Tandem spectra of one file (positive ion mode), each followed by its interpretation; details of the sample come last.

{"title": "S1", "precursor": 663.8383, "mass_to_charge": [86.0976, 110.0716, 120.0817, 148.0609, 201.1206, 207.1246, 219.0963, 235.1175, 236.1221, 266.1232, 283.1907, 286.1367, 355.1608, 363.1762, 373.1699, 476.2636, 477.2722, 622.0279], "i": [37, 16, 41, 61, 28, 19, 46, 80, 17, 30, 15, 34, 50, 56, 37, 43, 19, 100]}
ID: Not annotated. Eluted at 4.2 min.

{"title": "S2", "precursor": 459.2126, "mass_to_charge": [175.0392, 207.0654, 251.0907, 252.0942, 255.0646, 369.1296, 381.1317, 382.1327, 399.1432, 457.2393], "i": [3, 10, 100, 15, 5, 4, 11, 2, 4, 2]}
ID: Tentative formulas, best first: C24H31N2O7+ (score 0.45, explains 76%). Eluted at 4.2 min.

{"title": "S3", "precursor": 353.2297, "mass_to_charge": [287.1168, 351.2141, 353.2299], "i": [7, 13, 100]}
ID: C18H34NaO5+; most likely C18H34O5 as [M+Na]+. No structure assigned. Eluted at 5.2 min.

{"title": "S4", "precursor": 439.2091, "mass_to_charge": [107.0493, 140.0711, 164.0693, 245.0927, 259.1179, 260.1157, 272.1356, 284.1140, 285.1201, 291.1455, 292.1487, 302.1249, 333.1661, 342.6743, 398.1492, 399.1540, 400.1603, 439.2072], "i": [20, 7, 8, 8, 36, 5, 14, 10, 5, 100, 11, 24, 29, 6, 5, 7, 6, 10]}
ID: Low-mass fragments fit 140.0711 C7H10NO2+, 107.0493 C7H7O+. Eluted at 4.4 min.

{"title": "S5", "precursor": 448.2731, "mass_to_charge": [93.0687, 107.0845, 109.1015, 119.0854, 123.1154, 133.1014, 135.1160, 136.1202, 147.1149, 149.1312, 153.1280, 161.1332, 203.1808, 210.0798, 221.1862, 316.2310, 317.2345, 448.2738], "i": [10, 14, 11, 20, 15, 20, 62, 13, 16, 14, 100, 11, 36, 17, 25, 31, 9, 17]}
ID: Mass differences fit C5H8O4 to 316.2310. Low-mass fragments fit 133.1014 C10H13+, 119.0854 C9H11+, 109.1015 C8H13+. Eluted at 4.5 min.

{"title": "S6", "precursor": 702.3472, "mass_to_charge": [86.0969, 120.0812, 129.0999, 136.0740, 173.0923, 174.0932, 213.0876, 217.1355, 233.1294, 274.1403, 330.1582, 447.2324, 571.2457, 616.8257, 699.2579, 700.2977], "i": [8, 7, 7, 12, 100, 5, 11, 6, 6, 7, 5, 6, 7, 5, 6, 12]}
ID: Low-mass fragments fit 173.0923 C7H13N2O3+, 120.0812 C8H10N+, 86.0969 C5H12N+. Tentative formulas, best first: C39H49FN5O4S+ (score 0.29, explains 79%). Eluted at 4.3 min.

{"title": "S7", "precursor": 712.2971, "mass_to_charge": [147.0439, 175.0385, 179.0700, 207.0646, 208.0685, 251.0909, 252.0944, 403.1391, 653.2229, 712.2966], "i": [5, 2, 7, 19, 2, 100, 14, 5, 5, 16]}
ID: Unassigned. Eluted at 4.7 min.

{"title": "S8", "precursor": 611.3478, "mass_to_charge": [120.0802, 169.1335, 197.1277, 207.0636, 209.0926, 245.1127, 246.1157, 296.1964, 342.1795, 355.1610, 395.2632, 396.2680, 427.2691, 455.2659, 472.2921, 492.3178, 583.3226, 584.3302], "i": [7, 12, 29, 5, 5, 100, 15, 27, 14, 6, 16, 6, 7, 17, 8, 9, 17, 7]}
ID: Low-mass fragments fit 169.1335 C9H17N2O+, 120.0802 C8H10N+. Eluted at 4.7 min.

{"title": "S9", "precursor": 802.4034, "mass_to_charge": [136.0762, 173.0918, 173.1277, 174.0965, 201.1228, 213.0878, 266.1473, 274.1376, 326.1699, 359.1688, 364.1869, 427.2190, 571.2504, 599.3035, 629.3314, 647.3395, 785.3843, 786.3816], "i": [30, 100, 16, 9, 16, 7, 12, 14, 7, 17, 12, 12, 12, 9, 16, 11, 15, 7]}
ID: Low-mass fragments fit 173.0918 C7H13N2O3+, 136.0762 C8H10NO+. Eluted at 4.5 min.

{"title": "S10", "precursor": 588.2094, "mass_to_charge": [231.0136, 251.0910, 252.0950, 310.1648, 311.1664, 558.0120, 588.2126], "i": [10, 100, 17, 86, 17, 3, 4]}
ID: Tentative formulas, best first: C33H31N3NaO6+ (score 0.10, explains 94%). Eluted at 4.7 min.

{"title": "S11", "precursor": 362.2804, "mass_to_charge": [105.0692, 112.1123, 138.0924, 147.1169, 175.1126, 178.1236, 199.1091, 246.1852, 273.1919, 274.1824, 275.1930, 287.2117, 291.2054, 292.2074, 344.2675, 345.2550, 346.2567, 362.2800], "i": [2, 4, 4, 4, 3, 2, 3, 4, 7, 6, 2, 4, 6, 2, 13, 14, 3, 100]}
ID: Mass differences fit NH3 to 345.2550. Low-mass fragments fit 147.1169 C11H15+, 112.1123 C7H14N+, 105.0692 C8H9+. Eluted at 4.4 min.

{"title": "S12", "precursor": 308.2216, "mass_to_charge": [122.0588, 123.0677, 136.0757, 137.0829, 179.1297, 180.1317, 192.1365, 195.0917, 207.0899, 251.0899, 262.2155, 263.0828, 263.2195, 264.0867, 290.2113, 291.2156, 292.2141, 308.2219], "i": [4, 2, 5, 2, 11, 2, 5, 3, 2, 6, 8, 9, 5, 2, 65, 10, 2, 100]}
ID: Tentative composition C18H30NO3+. This spectrum alone may not be enough to confirm it. (p = 0.62). Eluted at 4.7 min.
Peak formulas, by exact mass: 308.2219 = C18H30NO3+ precursor; 290.2113 = C18H28NO2+ loss of H2O; 262.2155 = C17H28NO+ loss of CH2O2; 179.1297 = C11H17NO+•; 136.0757 = C8H10NO+

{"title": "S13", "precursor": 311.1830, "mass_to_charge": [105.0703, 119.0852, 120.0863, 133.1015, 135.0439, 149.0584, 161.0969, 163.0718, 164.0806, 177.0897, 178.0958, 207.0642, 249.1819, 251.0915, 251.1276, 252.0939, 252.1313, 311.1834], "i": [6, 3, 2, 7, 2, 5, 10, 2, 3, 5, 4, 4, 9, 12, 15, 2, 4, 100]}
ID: Low-mass fragments fit 133.1015 C10H13+, 119.0852 C9H11+, 105.0703 C8H9+. Eluted at 4.1 min.

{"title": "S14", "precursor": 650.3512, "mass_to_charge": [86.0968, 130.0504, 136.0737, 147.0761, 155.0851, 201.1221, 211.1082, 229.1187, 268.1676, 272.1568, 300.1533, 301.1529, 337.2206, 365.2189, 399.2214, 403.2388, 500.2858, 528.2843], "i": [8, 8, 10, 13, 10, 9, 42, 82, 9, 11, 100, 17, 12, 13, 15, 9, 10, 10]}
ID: Low-mass fragments fit 155.0851 C12H11+, 147.0761 C5H11N2O3+, 130.0504 C5H8NO3+, 86.0968 C5H12N+. Eluted at 4.3 min.

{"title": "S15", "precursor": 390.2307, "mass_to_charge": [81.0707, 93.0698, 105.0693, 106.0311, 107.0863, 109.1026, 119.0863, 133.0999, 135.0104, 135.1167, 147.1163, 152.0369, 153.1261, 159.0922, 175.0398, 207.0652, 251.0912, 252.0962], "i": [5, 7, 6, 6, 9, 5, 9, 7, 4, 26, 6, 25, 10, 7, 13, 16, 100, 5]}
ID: Low-mass fragments fit 159.0922 C10H11N2+, 147.1163 C11H15+, 135.1167 C10H15+, 105.0693 C8H9+, 93.0698 C7H9+. Eluted at 4.1 min.

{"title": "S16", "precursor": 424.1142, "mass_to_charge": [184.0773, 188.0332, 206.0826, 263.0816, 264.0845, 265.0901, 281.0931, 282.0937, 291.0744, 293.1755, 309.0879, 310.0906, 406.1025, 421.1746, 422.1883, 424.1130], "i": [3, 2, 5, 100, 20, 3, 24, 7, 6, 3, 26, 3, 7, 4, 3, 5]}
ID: C21H18N3O7+; most likely C21H17N3O7 as [M+H]+. No structure assigned. (p = 0.85). Eluted at 4.7 min.
Peak formulas, by exact mass: 424.1130 = C21H18N3O7+ precursor; 406.1025 = C21H16N3O6+ loss of H2O; 309.0879 = C17H13N2O4+; 263.0816 = C16H11N2O2+
Candidates for C21H17N3O7 [M+H]+, with the chance of each: O=C(O)CC(NC(=O)c1cc2c([nH]c3ccccc32)c(-c2ccc(CO)o2)n1)C(=O)O (in silico), p=17%; other, p=83%

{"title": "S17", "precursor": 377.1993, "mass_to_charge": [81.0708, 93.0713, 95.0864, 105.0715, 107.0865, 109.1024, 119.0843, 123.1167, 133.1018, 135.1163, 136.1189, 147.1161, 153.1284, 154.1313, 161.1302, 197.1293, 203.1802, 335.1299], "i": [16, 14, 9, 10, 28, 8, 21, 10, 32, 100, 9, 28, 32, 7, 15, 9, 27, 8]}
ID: Low-mass fragments fit 147.1161 C11H15+, 135.1163 C10H15+, 123.1167 C9H15+. Eluted at 4.4 min.

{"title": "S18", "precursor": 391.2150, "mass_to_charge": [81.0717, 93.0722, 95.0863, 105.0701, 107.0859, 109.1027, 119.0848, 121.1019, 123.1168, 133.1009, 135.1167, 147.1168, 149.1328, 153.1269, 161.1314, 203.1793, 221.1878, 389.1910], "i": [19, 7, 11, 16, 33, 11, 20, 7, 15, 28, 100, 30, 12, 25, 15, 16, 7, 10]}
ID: Low-mass fragments fit 149.1328 C11H17+, 147.1168 C11H15+, 135.1167 C10H15+, 133.1009 C10H13+, 123.1168 C9H15+, 119.0848 C9H11+, 107.0859 C8H11+, 105.0701 C8H9+. Eluted at 4.5 min.

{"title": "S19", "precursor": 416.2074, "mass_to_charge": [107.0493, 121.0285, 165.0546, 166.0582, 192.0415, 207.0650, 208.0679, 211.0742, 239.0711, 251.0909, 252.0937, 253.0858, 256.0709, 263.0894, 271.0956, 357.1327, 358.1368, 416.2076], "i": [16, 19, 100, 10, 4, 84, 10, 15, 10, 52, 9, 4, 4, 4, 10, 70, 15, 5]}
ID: Tentative composition C23H30NO6+. (p = 0.55). Eluted at 4.1 min.
Peak formulas, by exact mass: 416.2076 = C23H30NO6+ precursor; 357.1327 = C20H21O6+ loss of C3H9N; 271.0956 = C16H15O4+; 253.0858 = C16H13O3+; 251.0909 = C13H15O5+; 211.0742 = C14H11O2+; 207.0650 = C11H11O4+; 165.0546 = C9H9O3+; 121.0285 = C7H5O2+; 107.0493 = C7H7O+

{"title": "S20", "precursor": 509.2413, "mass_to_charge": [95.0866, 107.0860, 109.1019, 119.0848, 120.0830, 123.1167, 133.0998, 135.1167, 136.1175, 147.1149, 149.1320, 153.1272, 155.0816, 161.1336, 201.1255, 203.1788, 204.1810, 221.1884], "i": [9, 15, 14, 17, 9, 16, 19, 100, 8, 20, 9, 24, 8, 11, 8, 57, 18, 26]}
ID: Low-mass fragments fit 155.0816 C7H11N2O2+, 153.1272 C10H17O+, 149.1320 C11H17+, 135.1167 C10H15+, 123.1167 C9H15+, 119.0848 C9H11+, 107.0860 C8H11+. Eluted at 4.3 min.

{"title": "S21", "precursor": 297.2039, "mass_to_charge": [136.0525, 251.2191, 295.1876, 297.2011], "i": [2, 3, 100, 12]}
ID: Tentative composition C15H30NaO4+. Eluted at 4.5 min.

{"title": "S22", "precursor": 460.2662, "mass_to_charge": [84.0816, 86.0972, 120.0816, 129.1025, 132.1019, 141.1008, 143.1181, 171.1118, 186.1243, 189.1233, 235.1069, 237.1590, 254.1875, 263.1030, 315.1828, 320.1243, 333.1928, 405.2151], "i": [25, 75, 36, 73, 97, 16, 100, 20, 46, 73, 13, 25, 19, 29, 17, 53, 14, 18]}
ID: Low-mass fragments fit 143.1181 C7H15N2O+, 132.1019 C6H14NO2+, 129.1025 C6H13N2O+. Eluted at 4.4 min.

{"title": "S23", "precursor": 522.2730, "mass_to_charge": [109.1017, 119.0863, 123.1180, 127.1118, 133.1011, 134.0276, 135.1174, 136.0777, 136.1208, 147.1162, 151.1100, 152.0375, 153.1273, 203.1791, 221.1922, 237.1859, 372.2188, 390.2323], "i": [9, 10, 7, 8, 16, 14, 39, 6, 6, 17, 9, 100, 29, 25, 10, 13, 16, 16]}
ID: Mass differences fit C5H8O4 to 390.2323. Low-mass fragments fit 153.1273 C10H17O+, 147.1162 C11H15+, 135.1174 C10H15+, 133.1011 C10H13+, 127.1118 C8H15O+, 109.1017 C8H13+. Eluted at 4.0 min.

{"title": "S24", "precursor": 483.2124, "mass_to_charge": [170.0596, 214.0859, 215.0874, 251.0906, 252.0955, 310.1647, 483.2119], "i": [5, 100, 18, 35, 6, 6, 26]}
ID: Tentative formulas, best first: C26H31N2O7+ (score 0.80, explains 87%). If C26H31N2O7+: fragment formulas: 310.1647 C16H24NO5+, 251.0906 C13H15O5+, 214.0859 C13H12NO2+, 170.0596 C11H8NO+. Eluted at 4.2 min.

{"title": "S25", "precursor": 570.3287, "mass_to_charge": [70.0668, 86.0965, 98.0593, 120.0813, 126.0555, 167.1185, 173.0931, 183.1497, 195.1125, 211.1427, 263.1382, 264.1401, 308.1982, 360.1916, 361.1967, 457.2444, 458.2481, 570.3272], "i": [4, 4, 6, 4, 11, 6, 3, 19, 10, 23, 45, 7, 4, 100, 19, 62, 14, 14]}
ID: C30H44N5O6+; most likely C30H43N5O6 as [M+H]+. No structure assigned. Class: Polypeptides. (p = 0.86). Eluted at 4.0 min.
Peak formulas, by exact mass: 570.3272 = C30H44N5O6+ precursor; 457.2444 = C24H33N4O5+; 360.1916 = C19H26N3O4+; 263.1382 = C14H19N2O3+; 211.1427 = C9H17N5O+•; 195.1125 = C10H15N2O2+; 183.1497 = C10H19N2O+; 167.1185 = C9H15N2O+; 126.0555 = C6H8NO2+; 98.0593 = C5H8NO+
Candidates for C30H43N5O6 [M+H]+, with the chance of each: CC(C)CC(N)C(=O)N1CCCC1C(=O)N1CCCC1C(=O)N1CCCC1C(=O)NC(Cc1ccccc1)C(=O)O, p=30%; CCC(C)C(N)C(=O)N1CCCC1C(=O)N1CCCC1C(=O)N1CCCC1C(=O)NC(Cc1ccccc1)C(=O)O (in silico), p=7%; other, p=63%

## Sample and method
Source given for the study: food metagenome
Mass spectrometer: maXis
Preparation in this study: Standard ethanol extraction; C18 reversed-phase UHPLC; Bruker maXis Impact QTOF, positive polarity data-dependent LC-MS/MS.
Study design: Global FoodOmics survey of fruit and vegetable metabolomes from many different foods, extracted with ethanol and profiled by untargeted LC-MS/MS. Each food item is a separate sample, with blanks and a standard mix as controls.
Method: dilution 1x
Extract: ethanol
Title: GFOP - Food - Plate16 fruit/veg
Accession: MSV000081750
